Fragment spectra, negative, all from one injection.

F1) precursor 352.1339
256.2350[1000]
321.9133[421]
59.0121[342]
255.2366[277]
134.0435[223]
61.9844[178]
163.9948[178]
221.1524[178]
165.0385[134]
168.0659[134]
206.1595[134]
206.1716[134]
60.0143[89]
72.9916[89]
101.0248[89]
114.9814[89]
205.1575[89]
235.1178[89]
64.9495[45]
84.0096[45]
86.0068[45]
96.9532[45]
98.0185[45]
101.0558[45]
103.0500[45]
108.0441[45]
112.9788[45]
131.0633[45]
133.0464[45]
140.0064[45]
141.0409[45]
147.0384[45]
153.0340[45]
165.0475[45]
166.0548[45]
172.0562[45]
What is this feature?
Small ions: 72.9916 C2HO3-, 59.0121 C2H3O2-.

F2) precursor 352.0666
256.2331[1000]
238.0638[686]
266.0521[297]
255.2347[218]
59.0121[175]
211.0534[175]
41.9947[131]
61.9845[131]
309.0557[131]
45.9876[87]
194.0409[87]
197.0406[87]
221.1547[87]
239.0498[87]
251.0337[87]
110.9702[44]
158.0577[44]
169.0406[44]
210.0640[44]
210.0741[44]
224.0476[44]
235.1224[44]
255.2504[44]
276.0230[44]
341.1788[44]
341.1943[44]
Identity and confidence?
Mass differences fit HNCO to 309.0557. Small ions: 59.0121 C2H3O2-.

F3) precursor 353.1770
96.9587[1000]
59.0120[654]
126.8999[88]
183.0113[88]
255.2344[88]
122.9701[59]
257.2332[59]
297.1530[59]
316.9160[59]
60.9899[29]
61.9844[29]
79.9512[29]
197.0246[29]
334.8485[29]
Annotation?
Candidate ion formulas, none certain: C19H29O4S- 0.19. Small ions: 59.0120 C2H3O2-.

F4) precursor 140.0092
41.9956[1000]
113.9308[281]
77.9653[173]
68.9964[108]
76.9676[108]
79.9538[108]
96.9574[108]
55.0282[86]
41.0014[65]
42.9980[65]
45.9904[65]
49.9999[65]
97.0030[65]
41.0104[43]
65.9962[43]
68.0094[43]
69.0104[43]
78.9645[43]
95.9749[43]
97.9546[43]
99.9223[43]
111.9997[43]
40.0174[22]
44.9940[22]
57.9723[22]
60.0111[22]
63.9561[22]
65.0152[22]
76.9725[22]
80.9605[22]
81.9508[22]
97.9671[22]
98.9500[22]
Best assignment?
Small ions: 41.0014 C2HO-.

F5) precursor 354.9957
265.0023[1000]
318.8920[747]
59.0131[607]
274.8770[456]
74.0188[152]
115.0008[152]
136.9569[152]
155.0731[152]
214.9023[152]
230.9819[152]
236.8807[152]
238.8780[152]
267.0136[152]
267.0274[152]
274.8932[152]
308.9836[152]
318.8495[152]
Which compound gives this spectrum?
Small ions: 115.0008 C4H3O4-, 59.0131 C2H3O2-.

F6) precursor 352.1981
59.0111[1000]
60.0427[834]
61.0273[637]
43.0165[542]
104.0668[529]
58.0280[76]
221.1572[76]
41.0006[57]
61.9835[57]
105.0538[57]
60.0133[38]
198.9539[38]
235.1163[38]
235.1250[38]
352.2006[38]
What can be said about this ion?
Small ions: 105.0538 C4H9O3-, 58.0280 C2H4NO-.

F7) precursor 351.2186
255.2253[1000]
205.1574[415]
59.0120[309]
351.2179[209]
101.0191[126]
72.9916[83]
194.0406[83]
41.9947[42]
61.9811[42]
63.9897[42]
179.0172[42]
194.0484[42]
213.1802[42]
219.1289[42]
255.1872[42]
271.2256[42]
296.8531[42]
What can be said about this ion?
Ion formula probably C20H31O5-. Much of the strong signal is not assigned to this ion.

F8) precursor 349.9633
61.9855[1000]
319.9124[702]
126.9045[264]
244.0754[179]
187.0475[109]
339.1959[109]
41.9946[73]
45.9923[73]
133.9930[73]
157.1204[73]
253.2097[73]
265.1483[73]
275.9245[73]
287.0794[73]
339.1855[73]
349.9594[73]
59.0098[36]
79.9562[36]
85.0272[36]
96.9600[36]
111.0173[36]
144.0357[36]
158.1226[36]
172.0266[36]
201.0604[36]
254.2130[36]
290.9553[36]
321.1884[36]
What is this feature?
Ion formula probably C9H12Cl4N3O3-. Much of the strong signal is not assigned to this ion.

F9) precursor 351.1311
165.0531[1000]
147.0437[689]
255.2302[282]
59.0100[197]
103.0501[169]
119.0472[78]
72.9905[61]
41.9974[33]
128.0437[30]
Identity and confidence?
Candidate ion formulas, none certain: C15H19N4O6- 0.23.

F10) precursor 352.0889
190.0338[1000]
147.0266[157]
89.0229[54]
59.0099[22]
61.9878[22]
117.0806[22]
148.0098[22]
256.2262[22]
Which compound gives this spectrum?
Mass differences fit C6H10O5 to 190.0338. Small ions: 89.0229 C3H5O3-.

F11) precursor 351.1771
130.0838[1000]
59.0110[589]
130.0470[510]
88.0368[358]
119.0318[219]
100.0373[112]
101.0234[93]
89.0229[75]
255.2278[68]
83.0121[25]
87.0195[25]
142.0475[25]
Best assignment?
Small ions: 101.0234 C4H5O3-, 89.0229 C3H5O3-.

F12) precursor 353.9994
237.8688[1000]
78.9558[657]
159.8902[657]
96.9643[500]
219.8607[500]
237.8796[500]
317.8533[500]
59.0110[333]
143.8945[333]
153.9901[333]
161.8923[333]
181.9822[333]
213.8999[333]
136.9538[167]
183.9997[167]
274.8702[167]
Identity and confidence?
Ion formula probably C7H10N5O8P2-. Much of the strong signal is not assigned to this ion.

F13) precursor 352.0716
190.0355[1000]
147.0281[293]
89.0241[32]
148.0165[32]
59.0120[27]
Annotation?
No annotation.

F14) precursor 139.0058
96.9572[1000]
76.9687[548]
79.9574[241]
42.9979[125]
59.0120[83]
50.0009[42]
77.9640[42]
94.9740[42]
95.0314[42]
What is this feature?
Mass differences fit C3H6 to 96.9572. Small ions: 59.0120 C2H3O2-.

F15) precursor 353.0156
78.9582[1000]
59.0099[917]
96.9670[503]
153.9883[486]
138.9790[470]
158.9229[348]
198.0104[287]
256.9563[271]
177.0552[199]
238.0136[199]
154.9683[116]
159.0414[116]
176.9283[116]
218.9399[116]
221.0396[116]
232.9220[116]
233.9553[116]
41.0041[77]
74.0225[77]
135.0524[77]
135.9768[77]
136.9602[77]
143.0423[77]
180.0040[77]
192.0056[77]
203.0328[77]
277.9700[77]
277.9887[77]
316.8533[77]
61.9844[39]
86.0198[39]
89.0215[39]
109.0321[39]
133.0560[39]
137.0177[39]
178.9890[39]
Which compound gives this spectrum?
Small ions: 74.0225 C2H4NO2-, 41.0041 C2HO-.

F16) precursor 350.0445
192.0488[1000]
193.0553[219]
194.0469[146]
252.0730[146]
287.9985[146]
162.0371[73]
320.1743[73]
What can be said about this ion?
Candidate ion formulas, none certain: C15H10F2N3O3S- 0.87. If right, neutral C15H11F2N3O3S, [M-H]-. Under C15H10F2N3O3S-: peaks explained: 252.0730 C14H10N3O2-, 193.0553 C10H7F2N2-.
